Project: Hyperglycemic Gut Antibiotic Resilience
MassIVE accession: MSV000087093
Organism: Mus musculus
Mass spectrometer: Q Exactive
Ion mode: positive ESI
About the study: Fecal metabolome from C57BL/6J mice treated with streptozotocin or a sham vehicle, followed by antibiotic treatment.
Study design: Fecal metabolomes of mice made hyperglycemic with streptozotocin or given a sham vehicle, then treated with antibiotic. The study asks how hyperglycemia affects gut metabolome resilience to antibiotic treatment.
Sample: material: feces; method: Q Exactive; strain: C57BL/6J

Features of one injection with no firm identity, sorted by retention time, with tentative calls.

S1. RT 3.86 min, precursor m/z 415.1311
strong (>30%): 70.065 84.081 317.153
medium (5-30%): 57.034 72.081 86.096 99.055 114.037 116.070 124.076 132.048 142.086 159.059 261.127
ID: [M+H]+ of C14H27N2O8PS, probably CCC(=O)SCCNC(=O)CCNC(=O)C(O)C(C)(C)COP(=O)(O)O. Class: Carboxylic acids and derivatives. Estimated probability 0.75.
Possible structures for C14H27N2O8PS [M+H]+ (probability): CCC(=O)SCCNC(=O)CCNC(=O)C(O)C(C)(C)COP(=O)(O)O, p=75% | something else, p=25%
Annotated peaks: m/z 317.153 C14H25N2O4S+ from *CC(C)(C)C(O)C(=O)NCCC(=O)NCCSC(=O)CC | m/z 261.127 C11H21N2O3S+ | m/z 159.059 C6H11N2OS+ | m/z 142.086 C7H12NO2+ | m/z 132.048 C5H10NOS+ from *NCCSC(=O)CC | m/z 124.076 C7H10NO+ | m/z 116.070 C5H10NO2+ | m/z 114.037 C5H8NS+ | m/z 99.055 C4H7N2O+ | m/z 86.096 C5H12N+ | m/z 84.081 C5H10N+ | m/z 72.081 C4H10N+ | m/z 70.065 C4H8N+ | m/z 57.034 C3H5O+

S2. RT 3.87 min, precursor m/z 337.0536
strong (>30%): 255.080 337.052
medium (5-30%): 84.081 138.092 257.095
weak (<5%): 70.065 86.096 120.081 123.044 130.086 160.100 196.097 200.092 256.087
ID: Low-mass fragments fit 123.044 C7H7O2+, 120.081 C8H10N+, 86.096 C5H12N+, 84.081 C5H10N+, 70.065 C4H8N+.

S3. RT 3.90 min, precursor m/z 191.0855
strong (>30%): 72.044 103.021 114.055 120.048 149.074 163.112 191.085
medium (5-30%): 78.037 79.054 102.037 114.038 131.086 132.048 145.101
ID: Tentative composition C7H15N2O2S+. Estimated probability 0.58.
Possible structures for C7H14N2O2S [M+H]+ (probability): S-[2-(3-aminopropanoylamino)ethyl] ethanethioate, CC(=O)SCCNC(=O)CCN, p=10% | CC(=O)NCCC(=O)SCCN (in silico), p=4% | something else, p=86%
Annotated peaks: m/z 191.085 precursor | m/z 149.074 C5H13N2OS+ (C2H2O lost) | m/z 132.048 C5H10NOS+ (C2H5NO lost) | m/z 120.048 C4H10NOS+ (C3H5NO lost) | m/z 114.055 C5H8NO2+ (C2H7NS lost) | m/z 114.038 C5H8NS+ (C2H7NO2 lost) | m/z 103.021 C4H7OS+ (C3H8N2O lost) | m/z 102.037 C4H8NS+ (C3H7NO2 lost) | m/z 79.054 C6H7+ | m/z 78.037 C2H8NS+ | m/z 72.044 C3H6NO+

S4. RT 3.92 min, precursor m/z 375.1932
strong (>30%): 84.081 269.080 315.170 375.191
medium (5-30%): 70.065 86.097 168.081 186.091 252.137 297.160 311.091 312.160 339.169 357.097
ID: Likely formula C20H26N2O5 ([M+H]+, ion C20H27N2O5+). A better scan would help confirm this. Estimated probability 0.74.
Annotated peaks: m/z 375.191 precursor | m/z 339.169 C20H23N2O3+ (2 H2O lost) | m/z 315.170 C18H23N2O3+ (C2H4O2 lost) | m/z 312.160 C19H22NO3+ (CH5NO2 lost) | m/z 297.160 C18H21N2O2+ (C2H6O3 lost) | m/z 252.137 C17H18NO+ | m/z 186.091 C12H12NO+ | m/z 168.081 C12H10N+ | m/z 86.097 C5H12N+ | m/z 84.081 C5H10N+ | m/z 70.065 C4H8N+

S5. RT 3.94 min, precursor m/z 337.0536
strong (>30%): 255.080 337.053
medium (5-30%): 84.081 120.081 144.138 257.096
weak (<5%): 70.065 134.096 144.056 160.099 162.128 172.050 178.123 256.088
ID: Neutral losses: SO3 to 257.096. Low-mass fragments fit 144.056 C8H6N3+, 134.096 C9H12N+, 120.081 C8H10N+, 84.081 C5H10N+, 70.065 C4H8N+.

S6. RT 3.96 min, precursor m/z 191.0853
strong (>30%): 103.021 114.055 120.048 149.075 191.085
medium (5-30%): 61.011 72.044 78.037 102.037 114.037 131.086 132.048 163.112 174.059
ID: Tentative composition C7H15N2O2S+. Estimated probability 0.58.
Possible structures for C7H14N2O2S [M+H]+ (probability): S-[2-(3-aminopropanoylamino)ethyl] ethanethioate, CC(=O)SCCNC(=O)CCN, p=10% | CC(=O)NCCC(=O)SCCN (in silico), p=4% | something else, p=86%
Annotated peaks: m/z 191.085 precursor | m/z 174.059 C7H12NO2S+ (NH3 lost) | m/z 149.075 C5H13N2OS+ (C2H2O lost) | m/z 132.048 C5H10NOS+ (C2H5NO lost) | m/z 120.048 C4H10NOS+ (C3H5NO lost) | m/z 114.055 C5H8NO2+ (C2H7NS lost) | m/z 114.037 C5H8NS+ (C2H7NO2 lost) | m/z 103.021 C4H7OS+ (C3H8N2O lost) | m/z 102.037 C4H8NS+ (C3H7NO2 lost) | m/z 78.037 C2H8NS+ | m/z 72.044 C3H6NO+ | m/z 61.011 C2H5S+

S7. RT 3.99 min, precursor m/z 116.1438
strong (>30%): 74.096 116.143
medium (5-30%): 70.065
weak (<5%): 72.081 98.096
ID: Likely formula C7H17N ([M+H]+, ion C7H18N+). Class: Organonitrogen compounds. Estimated probability 0.88.
Annotated peaks: m/z 116.143 precursor | m/z 74.096 C4H12N+ (C3H6 lost) | m/z 72.081 C4H10N+ (C3H8 lost)

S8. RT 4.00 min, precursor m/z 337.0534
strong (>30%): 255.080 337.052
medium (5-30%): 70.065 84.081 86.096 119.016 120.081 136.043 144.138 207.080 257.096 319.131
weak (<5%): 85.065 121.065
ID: Neutral losses: SO3 to 257.096. Low-mass fragments fit 121.065 C8H9O+, 120.081 C8H10N+, 86.096 C5H12N+, 84.081 C5H10N+, 70.065 C4H8N+.

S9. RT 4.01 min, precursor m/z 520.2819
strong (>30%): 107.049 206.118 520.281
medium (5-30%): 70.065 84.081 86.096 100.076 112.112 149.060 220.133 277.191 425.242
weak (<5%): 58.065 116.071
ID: Low-mass fragments fit 112.112 C7H14N+, 107.049 C7H7O+, 100.076 C5H10NO+, 86.096 C5H12N+, 84.081 C5H10N+, 70.065 C4H8N+. Ranked ion formulas (unconfirmed): C30H38N3O5+ (96% of fragment height).

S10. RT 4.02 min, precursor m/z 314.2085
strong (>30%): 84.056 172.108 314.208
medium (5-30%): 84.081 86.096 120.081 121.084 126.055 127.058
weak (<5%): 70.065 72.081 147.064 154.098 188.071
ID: Likely formula C15H27N3O4 ([M+H]+, ion C15H28N3O4+). Estimated probability 0.70.
Possible structures for C15H27N3O4 [M+H]+ (probability): CC(C)=CCCC(C(=O)O)C1CN(CC(O)CCO)C(=N)N1, p=45% | CC(C)CC1CC(C(=O)O)C2CN(CC(O)CCO)C(=N)N12 (in silico), p=3% | something else, p=52%
Annotated peaks: m/z 314.208 precursor | m/z 172.108 C7H14N3O2+ | m/z 154.098 C7H12N3O+ | m/z 147.064 C6H11O4+ | m/z 126.055 C6H8NO2+ | m/z 120.081 C8H10N+ | m/z 86.096 C5H12N+ | m/z 84.081 C5H10N+ | m/z 84.056 C3H6N3+ | m/z 72.081 C4H10N+ | m/z 70.065 C4H8N+

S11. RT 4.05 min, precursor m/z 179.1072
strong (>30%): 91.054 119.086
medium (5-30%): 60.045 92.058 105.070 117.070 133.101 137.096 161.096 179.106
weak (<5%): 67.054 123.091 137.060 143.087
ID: Likely formula C11H14O2 ([M+H]+, ion C11H15O2+). Estimated probability 0.77.
Annotated peaks: m/z 179.106 precursor | m/z 161.096 C11H13O+ (H2O lost) | m/z 137.096 C9H13O+ (C2H2O lost) | m/z 133.101 C10H13+ (CH2O2 lost) | m/z 119.086 C9H11+ (C2H4O2 lost) | m/z 117.070 C9H9+ (C2H6O2 lost) | m/z 105.070 C8H9+ (C3H6O2 lost) | m/z 91.054 C7H7+ (C4H8O2 lost)

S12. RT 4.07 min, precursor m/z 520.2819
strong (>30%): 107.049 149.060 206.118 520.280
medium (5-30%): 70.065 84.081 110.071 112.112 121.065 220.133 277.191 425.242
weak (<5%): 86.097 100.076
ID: Low-mass fragments fit 121.065 C8H9O+, 112.112 C7H14N+, 110.071 C5H8N3+, 107.049 C7H7O+, 84.081 C5H10N+, 70.065 C4H8N+. Ranked ion formulas (unconfirmed): C30H38N3O5+ (100% of fragment height).

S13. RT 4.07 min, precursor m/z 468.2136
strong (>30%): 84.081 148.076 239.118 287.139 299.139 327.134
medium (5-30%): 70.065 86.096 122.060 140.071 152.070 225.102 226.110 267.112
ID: Ranked ion formulas (unconfirmed): C25H30N3O6+ (100% of fragment height). Top candidate: [M+H]+ of C25H29N3O6. If C25H30N3O6+: main product ions: 327.134 C18H19N2O4+, 299.139 C17H19N2O3+, 287.139 C16H19N2O3+, 267.112 C16H15N2O2+, 239.118 C15H15N2O+, 225.102 C14H13N2O+, 152.070 C8H10NO2+, 148.076 C9H10NO+, 140.071 C7H10NO2+, 122.060 C7H8NO+, 86.096 C5H12N+, 84.081 C5H10N+, 70.065 C4H8N+.

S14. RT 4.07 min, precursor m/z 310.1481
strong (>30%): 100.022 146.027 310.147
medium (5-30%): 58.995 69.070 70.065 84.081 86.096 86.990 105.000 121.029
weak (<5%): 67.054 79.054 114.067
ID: Ranked ion formulas (unconfirmed): C16H24NO3S+ (94% of fragment height). Top candidate: [M+H]+ of C16H23NO3S. If C16H24NO3S+: peaks explained: 146.027 C5H8NO2S+, 121.029 C7H5O2+, 105.000 C3H5O2S+, 100.022 C4H6NS+, 86.990 C3H3OS+, 86.096 C5H12N+, 84.081 C5H10N+, 79.054 C6H7+, 70.065 C4H8N+, 69.070 C5H9+, 67.054 C5H7+, 58.995 C2H3S+.

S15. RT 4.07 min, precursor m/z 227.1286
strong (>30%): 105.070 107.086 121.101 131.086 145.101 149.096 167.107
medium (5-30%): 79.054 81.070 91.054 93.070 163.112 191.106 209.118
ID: Likely formula C12H18O4 ([M+H]+, ion C12H19O4+). Estimated probability 0.83.
Annotated peaks: m/z 209.118 C12H17O3+ (H2O lost) | m/z 191.106 C12H15O2+ (2 H2O lost) | m/z 167.107 C10H15O2+ (C2H4O2 lost) | m/z 163.112 C11H15O+ (CH2O2 + H2O lost) | m/z 149.096 C10H13O+ (C2H6O3 lost) | m/z 145.101 C11H13+ (CH6O4 lost) | m/z 131.086 C10H11+ (C2H8O4 lost) | m/z 121.101 C9H13+ | m/z 107.086 C8H11+ | m/z 105.070 C8H9+ | m/z 93.070 C7H9+ | m/z 91.054 C7H7+ | m/z 81.070 C6H9+ | m/z 79.054 C6H7+

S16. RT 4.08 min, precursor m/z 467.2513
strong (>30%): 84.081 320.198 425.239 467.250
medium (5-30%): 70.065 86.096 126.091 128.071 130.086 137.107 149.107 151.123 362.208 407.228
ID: Tentative composition C22H35N4O7+. A better scan would help confirm this. Estimated probability 0.84.
Annotated peaks: m/z 467.250 precursor | m/z 425.239 C20H33N4O6+ (C2H2O lost) | m/z 407.228 C20H31N4O5+ (C2H4O2 lost) | m/z 362.208 C19H28N3O4+ | m/z 320.198 C17H26N3O3+ | m/z 151.123 C9H15N2+ | m/z 149.107 C9H13N2+ | m/z 137.107 C8H13N2+ | m/z 130.086 C6H12NO2+ | m/z 128.071 C6H10NO2+ | m/z 126.091 C7H12NO+ | m/z 86.096 C5H12N+ | m/z 84.081 C5H10N+ | m/z 70.065 C4H8N+

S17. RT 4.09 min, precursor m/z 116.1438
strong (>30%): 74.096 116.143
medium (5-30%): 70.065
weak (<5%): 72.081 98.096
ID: Likely formula C7H17N ([M+H]+, ion C7H18N+). Class: Organonitrogen compounds. Estimated probability 0.88.
Possible structures for C7H17N [M+H]+ (probability): Butylisopropylamine, CCCCNC(C)C, p=17% | methanidyl(dipropyl)azanium, [CH2-][NH+](CCC)CCC, p=3% | something else, p=80%
Annotated peaks: m/z 116.143 precursor | m/z 74.096 C4H12N+ (C3H6 lost) | m/z 72.081 C4H10N+ (C3H8 lost)

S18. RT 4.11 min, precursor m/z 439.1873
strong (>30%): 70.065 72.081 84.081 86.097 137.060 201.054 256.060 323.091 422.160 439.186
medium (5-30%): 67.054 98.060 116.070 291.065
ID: Tentative composition C24H27N2O6+. Estimated probability 0.53.
Annotated peaks: m/z 439.186 precursor | m/z 422.160 C24H24NO6+ (NH3 lost) | m/z 323.091 C19H15O5+ | m/z 291.065 C18H11O4+ | m/z 256.060 C14H10NO4+ | m/z 137.060 C8H9O2+ | m/z 116.070 C5H10NO2+ | m/z 98.060 C5H8NO+ | m/z 86.097 C5H12N+ | m/z 84.081 C5H10N+ | m/z 72.081 C4H10N+ | m/z 70.065 C4H8N+ | m/z 67.054 C5H7+

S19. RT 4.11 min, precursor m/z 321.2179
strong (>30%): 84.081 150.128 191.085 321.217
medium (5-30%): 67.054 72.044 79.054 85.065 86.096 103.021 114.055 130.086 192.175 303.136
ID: Neutral losses: C5H7NO3 to 192.175. Low-mass fragments fit 150.128 C10H16N+, 130.086 C6H12NO2+, 114.055 C5H8NO2+, 86.096 C5H12N+, 85.065 C5H9O+, 84.081 C5H10N+, 79.054 C6H7+, 72.044 C3H6NO+, 67.054 C5H7+. Ranked ion formulas (unconfirmed): C18H29N2O3+ (73% of fragment height).

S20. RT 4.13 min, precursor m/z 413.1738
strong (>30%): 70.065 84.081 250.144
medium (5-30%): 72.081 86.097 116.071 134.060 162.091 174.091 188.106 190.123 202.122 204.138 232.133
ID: Low-mass fragments fit 116.071 C5H10NO2+, 86.097 C5H12N+, 84.081 C5H10N+, 72.081 C4H10N+, 70.065 C4H8N+. Ranked ion formulas (unconfirmed): C22H26ClN4O2+ (100% of fragment height).

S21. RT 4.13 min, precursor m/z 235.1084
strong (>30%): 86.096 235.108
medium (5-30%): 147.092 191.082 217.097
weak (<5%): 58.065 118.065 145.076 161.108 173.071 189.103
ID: Tentative composition C12H15N2O3+. This spectrum alone may not be enough to confirm it.

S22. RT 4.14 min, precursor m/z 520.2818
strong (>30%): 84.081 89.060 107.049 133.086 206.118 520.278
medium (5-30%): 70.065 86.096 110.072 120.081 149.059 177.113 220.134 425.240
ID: Low-mass fragments fit 133.086 C6H13O3+, 120.081 C8H10N+, 107.049 C7H7O+, 89.060 C4H9O2+, 86.096 C5H12N+, 84.081 C5H10N+, 70.065 C4H8N+.

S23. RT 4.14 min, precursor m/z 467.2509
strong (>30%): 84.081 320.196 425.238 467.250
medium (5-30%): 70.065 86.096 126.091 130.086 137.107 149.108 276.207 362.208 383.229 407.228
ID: Tentative composition C22H35N4O7+. A better scan would help confirm this. Estimated probability 0.84.
Annotated peaks: m/z 467.250 precursor | m/z 425.238 C20H33N4O6+ (C2H2O lost) | m/z 407.228 C20H31N4O5+ (C2H4O2 lost) | m/z 383.229 C18H31N4O5+ (C4H4O2 lost) | m/z 362.208 C19H28N3O4+ | m/z 320.196 C17H26N3O3+ | m/z 276.207 C16H26N3O+ | m/z 149.108 C9H13N2+ | m/z 137.107 C8H13N2+ | m/z 130.086 C6H12NO2+ | m/z 126.091 C7H12NO+ | m/z 86.096 C5H12N+ | m/z 84.081 C5H10N+ | m/z 70.065 C4H8N+

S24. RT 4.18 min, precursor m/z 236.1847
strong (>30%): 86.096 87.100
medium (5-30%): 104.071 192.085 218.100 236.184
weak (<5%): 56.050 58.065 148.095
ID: Likely formula C14H22N2O ([M+H]+, ion C14H23N2O+). The selected precursor is its M+1 isotope peak. Estimated probability 0.90.

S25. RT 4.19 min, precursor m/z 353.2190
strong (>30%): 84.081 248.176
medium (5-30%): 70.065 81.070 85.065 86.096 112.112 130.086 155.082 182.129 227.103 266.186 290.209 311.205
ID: Low-mass fragments fit 155.082 C7H11N2O2+, 130.086 C6H12NO2+, 112.112 C7H14N+, 86.096 C5H12N+, 85.065 C5H9O+, 84.081 C5H10N+, 81.070 C6H9+, 70.065 C4H8N+. Ranked ion formulas (unconfirmed): C17H29N4O4+ (88% of fragment height).

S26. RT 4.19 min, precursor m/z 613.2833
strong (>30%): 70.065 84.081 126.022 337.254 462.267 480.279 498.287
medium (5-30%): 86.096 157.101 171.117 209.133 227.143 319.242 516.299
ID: The ion is C26H49N2O10S2+. Class: Steroids and steroid derivatives. Estimated probability 0.93.
Annotated peaks: m/z 516.299 C26H46NO7S+ (H3NO3S lost) | m/z 480.279 C22H42NO10+ | m/z 227.143 C16H19O+ | m/z 171.117 C13H15+ | m/z 157.101 C12H13+ | m/z 126.022 C2H8NO3S+ | m/z 86.096 C5H12N+ | m/z 84.081 C5H10N+ | m/z 70.065 C4H8N+

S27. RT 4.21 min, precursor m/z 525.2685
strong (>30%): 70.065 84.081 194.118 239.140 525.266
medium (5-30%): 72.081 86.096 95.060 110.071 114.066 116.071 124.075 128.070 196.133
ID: Low-mass fragments fit 116.071 C5H10NO2+, 95.060 C5H7N2+, 86.096 C5H12N+, 84.081 C5H10N+, 72.081 C4H10N+, 70.065 C4H8N+.

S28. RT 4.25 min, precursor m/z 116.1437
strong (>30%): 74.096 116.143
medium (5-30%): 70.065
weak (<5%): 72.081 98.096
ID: Likely formula C7H17N ([M+H]+, ion C7H18N+). Class: Organonitrogen compounds. Estimated probability 0.88.
Possible structures for C7H17N [M+H]+ (probability): Butylisopropylamine, CCCCNC(C)C, p=17% | methanidyl(dipropyl)azanium, [CH2-][NH+](CCC)CCC, p=3% | something else, p=80%
Annotated peaks: m/z 116.143 precursor | m/z 74.096 C4H12N+ (C3H6 lost) | m/z 72.081 C4H10N+ (C3H8 lost)

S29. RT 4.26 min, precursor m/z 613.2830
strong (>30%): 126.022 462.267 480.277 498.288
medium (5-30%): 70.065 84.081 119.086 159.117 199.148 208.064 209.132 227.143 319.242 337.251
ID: The ion is C26H49N2O10S2+. Class: Steroids and steroid derivatives. Estimated probability 0.97.
Annotated peaks: m/z 227.143 C16H19O+ | m/z 208.064 C7H14NO4S+ | m/z 199.148 C15H19+ | m/z 159.117 C12H15+ | m/z 126.022 C2H8NO3S+ | m/z 119.086 C9H11+ | m/z 84.081 C5H10N+ | m/z 70.065 C4H8N+
